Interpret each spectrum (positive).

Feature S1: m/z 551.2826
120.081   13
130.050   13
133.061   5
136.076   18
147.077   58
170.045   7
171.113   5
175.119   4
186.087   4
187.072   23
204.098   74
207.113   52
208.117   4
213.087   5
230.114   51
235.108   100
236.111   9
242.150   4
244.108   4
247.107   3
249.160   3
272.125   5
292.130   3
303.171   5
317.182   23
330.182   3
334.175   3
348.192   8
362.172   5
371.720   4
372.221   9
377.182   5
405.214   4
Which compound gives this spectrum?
Ion C25H39N6O8+, likely [M+H]+ of C25H38N6O8; structure open. Confidence 0.80. Elutes at 1.7 min.
Fragment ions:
- 405.214 C20H29N4O5+
- 377.182 C18H25N4O5+
- 362.172 C18H24N3O5+
- 348.192 C18H26N3O4+
- 317.182 C13H25N4O5+
- 303.171 C17H23N2O3+
- 272.125 C11H18N3O5+
- 244.108 C13H14N3O2+
- 242.150 C11H20N3O3+
- 235.108 C12H15N2O3+
- 230.114 C9H16N3O4+
- 213.087 C9H13N2O4+
- 207.113 C11H15N2O2+
- 204.098 C7H14N3O4+
- 187.072 C7H11N2O4+
- 175.119 C6H15N4O2+
- 171.113 C8H15N2O2+
- 170.045 C7H8NO4+
- 147.077 C5H11N2O3+
- 136.076 C8H10NO+
- 133.061 C4H9N2O3+
- 130.050 C5H8NO3+
- 120.081 C8H10N+
Ranked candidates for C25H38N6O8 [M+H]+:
- 8% CCC(C)C(NC(=O)C(Cc1ccc(O)cc1)NC(=O)C(C)N)C(=O)NCC(=O)NCC(=O)NC(C)C(=O)O (in silico)
- 3% CC(=O)NC(CCCCN)C(=O)N(C)CC(=O)NC(Cc1ccc(O)cc1)C(=O)N(C)C(CC(=O)O)C(N)=O
- 89% none of these

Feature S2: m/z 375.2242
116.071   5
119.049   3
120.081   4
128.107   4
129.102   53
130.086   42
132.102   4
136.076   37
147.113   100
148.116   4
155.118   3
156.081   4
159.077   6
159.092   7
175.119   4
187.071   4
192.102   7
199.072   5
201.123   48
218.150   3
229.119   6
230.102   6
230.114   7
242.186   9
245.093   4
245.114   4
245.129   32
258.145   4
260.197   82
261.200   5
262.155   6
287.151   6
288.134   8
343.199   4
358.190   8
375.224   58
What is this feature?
Ion C16H31N4O6+, likely [M+H]+ of C16H30N4O6; structure open. Confidence 0.82. Elutes at 1.7 min.
Fragment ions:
- 375.224 C16H31N4O6+ precursor
- 287.151 C15H19N4O2+ (loss of CH12O4)
- 262.155 C14H20N3O2+
- 260.197 C12H26N3O3+
- 245.129 C14H17N2O2+
- 245.114 C10H17N2O5+
- 242.186 C12H24N3O2+
- 230.114 C9H16N3O4+
- 230.102 C10H16NO5+
- 229.119 C10H17N2O4+
- 201.123 C9H17N2O3+
- 199.072 C8H11N2O4+
- 192.102 C11H14NO2+
- 187.071 C7H11N2O4+
- 175.119 C6H15N4O2+
- 159.092 C10H11N2+
- 159.077 C6H11N2O3+
- 147.113 C6H15N2O2+
- 136.076 C8H10NO+
- 130.086 C6H12NO2+
- 129.102 C6H13N2O+
- 128.107 C7H14NO+
- 116.071 C5H10NO2+
Ranked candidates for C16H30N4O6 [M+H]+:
- 13% valylglutamyllysine, CC(C)C(N)C(=O)NC(CCC(=O)O)C(=O)NC(CCCCN)C(=O)O
- 13% glutamylvalyllysine, CC(C)C(NC(=O)C(N)CCC(=O)O)C(=O)NC(CCCCN)C(=O)O
- 9% aspartylleucyllysine, CC(C)CC(NC(=O)C(N)CC(=O)O)C(=O)NC(CCCCN)C(=O)O
- 8% aspartylisoleucyllysine, CCC(C)C(NC(=O)C(N)CC(=O)O)C(=O)NC(CCCCN)C(=O)O
- 57% none of these

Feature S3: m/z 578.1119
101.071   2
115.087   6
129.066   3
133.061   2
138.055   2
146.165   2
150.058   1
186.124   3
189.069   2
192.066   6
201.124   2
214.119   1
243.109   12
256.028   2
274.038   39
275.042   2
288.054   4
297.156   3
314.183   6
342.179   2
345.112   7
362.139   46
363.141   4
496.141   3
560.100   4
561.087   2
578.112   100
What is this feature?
Ion formula probably C22H27Cl2N7NaO4S+. Confidence 0.80. Elutes at 1.8 min.
Fragment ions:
- 578.112 C22H27Cl2N7NaO4S+ precursor
- 561.087 C22H24Cl2N6NaO4S+ (loss of NH3)
- 560.100 C22H25Cl2N7NaO3S+ (loss of H2O)
- 496.141 C22H25Cl2N7NaO+ (loss of H2O3S)
- 186.124 C8H16N3O2+
- 133.061 C4H9N2O3+
- 129.066 C5H9N2O2+
- 115.087 C5H11N2O+

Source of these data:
Source: Lysobacter sp. YR284
Mass spectrometer: Q Exactive
Preparation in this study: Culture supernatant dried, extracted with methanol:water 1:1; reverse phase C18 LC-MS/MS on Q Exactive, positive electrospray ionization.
Run details: material: culture supernatant; strain: Lysobacter sp. YR284; method: C18 reverse phase, positive mode, Q Exactive; medium: R2A; extract: methanol-water (1:1)
Title: Populus trees 153 microbial isolates
Accession: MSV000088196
